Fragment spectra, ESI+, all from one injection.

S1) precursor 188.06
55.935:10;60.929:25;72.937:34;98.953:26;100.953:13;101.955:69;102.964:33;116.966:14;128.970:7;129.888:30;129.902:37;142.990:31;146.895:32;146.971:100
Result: Reads as inorganic or metal-containing ion. A better scan would help confirm this. Eluted at 1146 s.

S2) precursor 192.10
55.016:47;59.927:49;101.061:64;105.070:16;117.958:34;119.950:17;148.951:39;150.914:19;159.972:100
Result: Reads as inorganic or metal-containing ion. A better scan would help confirm this. Eluted at 1144 s.

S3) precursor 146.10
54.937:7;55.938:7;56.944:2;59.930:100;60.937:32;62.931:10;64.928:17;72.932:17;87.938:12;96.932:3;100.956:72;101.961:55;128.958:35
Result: Reads as inorganic or metal-containing ion. Eluted at 1144 s.

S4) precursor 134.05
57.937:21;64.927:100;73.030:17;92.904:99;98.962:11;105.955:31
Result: Reads as inorganic or metal-containing ion. Eluted at 1146 s.

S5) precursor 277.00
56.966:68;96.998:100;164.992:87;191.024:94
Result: Reads as inorganic or metal-containing ion. A better scan would help confirm this. Eluted at 1144 s.

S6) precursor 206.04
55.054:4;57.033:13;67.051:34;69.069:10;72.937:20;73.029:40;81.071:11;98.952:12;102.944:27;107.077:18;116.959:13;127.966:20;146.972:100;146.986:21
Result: Reads as inorganic or metal-containing ion. A better scan would help confirm this. Eluted at 1146 s.

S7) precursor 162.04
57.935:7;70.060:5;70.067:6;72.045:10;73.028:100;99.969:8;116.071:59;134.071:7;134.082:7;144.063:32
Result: Unknown. Eluted at 1145 s.

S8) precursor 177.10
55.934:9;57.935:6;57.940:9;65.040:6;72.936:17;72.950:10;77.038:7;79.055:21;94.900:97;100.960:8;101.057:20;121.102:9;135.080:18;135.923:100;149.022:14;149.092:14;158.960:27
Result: Reads as inorganic or metal-containing ion. A better scan would help confirm this. Eluted at 1144 s.

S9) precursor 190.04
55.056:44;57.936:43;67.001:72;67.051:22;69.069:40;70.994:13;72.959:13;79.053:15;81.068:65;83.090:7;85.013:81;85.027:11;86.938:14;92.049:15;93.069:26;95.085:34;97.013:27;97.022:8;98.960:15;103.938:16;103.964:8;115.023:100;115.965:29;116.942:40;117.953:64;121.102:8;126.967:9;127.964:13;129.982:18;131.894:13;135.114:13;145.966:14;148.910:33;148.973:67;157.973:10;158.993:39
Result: Reads as inorganic or metal-containing ion. A better scan would help confirm this. Eluted at 1146 s.

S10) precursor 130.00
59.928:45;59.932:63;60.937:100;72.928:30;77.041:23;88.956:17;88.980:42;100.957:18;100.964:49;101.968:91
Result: Reads as inorganic or metal-containing ion. A better scan would help confirm this. Eluted at 1145 s.

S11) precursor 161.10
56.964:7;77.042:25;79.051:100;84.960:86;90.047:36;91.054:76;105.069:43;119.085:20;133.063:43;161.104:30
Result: Reads as inorganic or metal-containing ion. A better scan would help confirm this. Eluted at 1144 s.

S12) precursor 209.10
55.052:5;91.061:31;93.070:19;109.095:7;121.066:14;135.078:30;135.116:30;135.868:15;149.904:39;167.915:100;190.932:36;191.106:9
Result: Reads as inorganic or metal-containing ion. A better scan would help confirm this. Eluted at 1145 s.

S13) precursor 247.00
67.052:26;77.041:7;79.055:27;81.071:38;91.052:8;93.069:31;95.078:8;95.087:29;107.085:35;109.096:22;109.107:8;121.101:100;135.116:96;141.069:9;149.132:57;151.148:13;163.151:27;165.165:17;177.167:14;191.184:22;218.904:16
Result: Reads as inorganic or metal-containing ion. A better scan would help confirm this. Eluted at 1145 s.

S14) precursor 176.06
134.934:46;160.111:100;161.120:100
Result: Reads as inorganic or metal-containing ion. A better scan would help confirm this. Eluted at 1145 s.

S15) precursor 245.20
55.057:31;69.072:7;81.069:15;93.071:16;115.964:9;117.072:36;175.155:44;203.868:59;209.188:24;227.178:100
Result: Reads as inorganic or metal-containing ion. A better scan would help confirm this. Eluted at 1145 s.

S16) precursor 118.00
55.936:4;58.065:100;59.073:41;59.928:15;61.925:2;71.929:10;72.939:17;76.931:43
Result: Reads as inorganic or metal-containing ion. A better scan would help confirm this. Eluted at 1144 s.

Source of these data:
Sample origin: Mus musculus
Mass spectrometer: ABI Sciex 5600 TripleTOF
Sample: genotype: wild type; material: serum; treatment: untreated control; chromatography: Reversed phase; ACQUITY UPLC BEH C18 (100 x 2.1mm,1.7um)
Title: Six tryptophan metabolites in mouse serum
